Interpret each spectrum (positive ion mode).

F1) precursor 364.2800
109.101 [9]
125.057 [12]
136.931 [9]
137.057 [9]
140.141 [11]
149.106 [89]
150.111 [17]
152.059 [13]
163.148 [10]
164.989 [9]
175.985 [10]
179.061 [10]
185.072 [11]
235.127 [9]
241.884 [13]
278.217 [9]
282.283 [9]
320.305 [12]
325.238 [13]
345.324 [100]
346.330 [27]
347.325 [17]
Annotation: Best ion formula, uncertain: C20H39NNaO3+. Another ion of the same compound would help confirm this. Much of the strong signal is not assigned to this ion. Observed at 437 s.

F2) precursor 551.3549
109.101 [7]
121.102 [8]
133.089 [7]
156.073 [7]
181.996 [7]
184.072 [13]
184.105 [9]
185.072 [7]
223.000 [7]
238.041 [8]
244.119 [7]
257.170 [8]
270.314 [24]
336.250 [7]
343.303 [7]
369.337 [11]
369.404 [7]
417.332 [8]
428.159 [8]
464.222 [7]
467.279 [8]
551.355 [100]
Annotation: Small ions: 109.101 C8H13+. Observed at 438 s.

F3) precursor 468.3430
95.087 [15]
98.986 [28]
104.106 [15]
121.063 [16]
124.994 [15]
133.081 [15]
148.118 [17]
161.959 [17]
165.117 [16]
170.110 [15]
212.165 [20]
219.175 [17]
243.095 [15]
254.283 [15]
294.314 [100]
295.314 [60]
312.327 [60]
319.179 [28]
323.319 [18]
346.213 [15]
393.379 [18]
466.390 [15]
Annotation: Best ion formula, uncertain: C23H51NO6P+. A better scan would help confirm this. Observed at 440 s.

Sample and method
Organism or sample type: Homo sapiens
Acquired on: maXis
Study design: Sputum from cystic fibrosis patients was cultured at different pH values (5 to 8.5) to see how pH changes the sputum metabolome. Each patient sample is compared across the pH series, with uncultured sputum and a control series (Con) also included.
Dose: pH 8
Clinical group: cystic fibrosis
Material: cystic fibrosis sputum
Treatment: culture in medium at set pH
Title: WinCF pH Experiment Dec 2015
